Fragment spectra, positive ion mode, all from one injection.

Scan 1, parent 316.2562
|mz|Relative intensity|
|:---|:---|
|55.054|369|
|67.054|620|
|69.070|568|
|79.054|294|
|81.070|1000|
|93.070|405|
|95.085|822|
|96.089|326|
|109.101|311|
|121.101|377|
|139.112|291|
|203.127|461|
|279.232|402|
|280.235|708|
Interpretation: [M+H]+ of C18H34O4, probably Dibutyl sebacate, CCCCOC(=O)CCCCCCCCC(=O)OCCCC. The selected precursor is its M+1 isotope peak. Observed at 418 s.

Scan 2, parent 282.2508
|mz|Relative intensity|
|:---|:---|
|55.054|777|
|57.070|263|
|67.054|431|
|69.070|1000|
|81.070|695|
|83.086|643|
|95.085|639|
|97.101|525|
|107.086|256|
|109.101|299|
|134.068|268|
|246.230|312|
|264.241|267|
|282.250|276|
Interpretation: Composition C18H33O2+; not identified further. The selected precursor is its M+1 isotope peak. Observed at 418 s.

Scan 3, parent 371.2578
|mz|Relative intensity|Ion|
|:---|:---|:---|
|81.070|162|C6H9+|
|93.070|128|C7H9+|
|95.086|205|C7H11+|
|97.065|95|C6H9O+|
|105.070|99|C8H9+|
|107.085|132|C8H11+|
|119.086|119|C9H11+|
|121.101|86|C9H13+|
|133.100|91|C10H13+|
|135.117|125|C10H15+|
|161.096|103|C11H13O+|
|235.169|229|C15H23O2+ (loss of C9H12O)|
|353.246|107|C24H33O2+ (loss of H2O)|
|371.257|1000|C24H35O3+ (precursor)|
Interpretation: [M+H]+ of C24H34O3; best candidate, uncertain: 3-oxochola-4,6-dien-24-oate, CC(CCC(=O)O)C1CCC2C3C=CC4=CC(=O)CCC4(C)C3CCC12C. Likely class: Steroids and steroid derivatives. Observed at 421 s.
Structure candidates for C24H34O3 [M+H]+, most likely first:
  3-oxochola-4,6-dien-24-oate, CC(CCC(=O)O)C1CCC2C3C=CC4=CC(=O)CCC4(C)C3CCC12C (0.52)
  CC(CC(=O)O)C1CCC2C3C=CC4=CC(=O)CC(C)C4(C)C3CCC12C (0.10)
  CC1CC2C3CCC4=CC(=O)CCC4(C)C3=CCC2(C)C1C(=O)CCCO (0.08)
  C=CCC1CC2=CC(=O)CCC2(C)C2CCC3(C)C(CC(=O)O)CCC3C12 (0.06)
  not listed (0.24)

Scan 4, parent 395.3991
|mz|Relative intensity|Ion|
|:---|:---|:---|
|57.070|72|C4H9+|
|58.065|594|C3H8N+|
|67.054|44|C5H7+|
|81.070|156|C6H9+|
|84.081|944|C5H10N+|
|95.085|84|C7H11+|
|98.879|35||
|105.070|48|C8H9+|
|123.117|311|C9H15+|
|220.939|38||
|227.267|40||
|256.263|73|C16H34NO+ (loss of C9H17N)|
|322.309|103|C21H40NO+ (loss of C4H11N)|
|395.400|1000|C25H51N2O+ (precursor)|
Interpretation: [M+H]+ of C25H50N2O; probably N-(2,2,6,6-tetramethylpiperidin-4-yl)hexadecanamide, CCCCCCCCCCCCCCCC(=O)NC1CC(C)(C)NC(C)(C)C1 or a near isomer. Observed at 423 s.
Structure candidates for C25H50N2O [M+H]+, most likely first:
  N-(2,2,6,6-tetramethylpiperidin-4-yl)hexadecanamide, CCCCCCCCCCCCCCCC(=O)NC1CC(C)(C)NC(C)(C)C1 (0.71)
  not listed (0.29)

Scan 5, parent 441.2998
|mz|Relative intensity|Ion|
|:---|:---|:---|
|57.070|372|C4H9+|
|69.070|284|C5H9+|
|71.086|291|C5H11+|
|81.070|390|C6H9+|
|93.070|430|C7H9+|
|95.085|458|C7H11+|
|105.070|296|C8H9+|
|109.101|310|C8H13+|
|149.096|654|C10H13O+|
|151.075|1000|C9H11O2+|
|191.107|343|C12H15O2+|
|235.169|300|C15H23O2+|
|299.258|695|C18H35O3+ (loss of C10H6O)|
|300.261|832||
Interpretation: Best ion formula, uncertain: C28H41O4+. Observed at 423 s.

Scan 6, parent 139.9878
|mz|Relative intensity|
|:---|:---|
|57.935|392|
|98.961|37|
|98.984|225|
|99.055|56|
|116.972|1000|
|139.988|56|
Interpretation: Reads as inorganic or metal-containing ion. Observed at 424 s.

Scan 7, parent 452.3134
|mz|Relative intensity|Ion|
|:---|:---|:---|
|55.054|132|C4H7+|
|60.081|185|C3H10N+|
|69.070|102|C5H9+|
|71.073|126||
|86.096|792|C5H12N+|
|95.085|110|C7H11+|
|98.984|120|H4O4P+|
|104.107|991|C5H14NO+|
|125.000|538|C2H6O4P+|
|181.026|177|C5H10O5P+|
|184.073|376|C5H15NO4P+|
|240.099|92|C8H19NO5P+|
|311.258|270|C19H35O3+ (loss of C3H12NO3P)|
|452.313|1000|C22H47NO6P+ (precursor)|
Interpretation: Likely formula C22H46NO6P ([M+H]+, ion C22H47NO6P+). Observed at 424 s.

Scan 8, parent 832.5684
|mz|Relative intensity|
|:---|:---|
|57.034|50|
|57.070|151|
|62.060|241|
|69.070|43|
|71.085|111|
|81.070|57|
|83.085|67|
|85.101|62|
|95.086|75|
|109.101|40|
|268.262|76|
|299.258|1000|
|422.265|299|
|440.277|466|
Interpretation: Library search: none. Formula: undetermined. Low-mass fragments fit 95.086 C7H11+, 85.101 C6H13+, 83.085 C6H11+, 81.070 C6H9+, 71.085 C5H11+, 62.060 C2H8NO+, 57.070 C4H9+, 57.034 C3H5O+. Observed at 425 s.

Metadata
Organism or sample type: Mus musculus
Mass spectrometer: Q Exactive
Material: feces
Extract: 70% methanol
Genotype: heterozygous Baat knockout
Project: BAAT knockout mouse metabolome
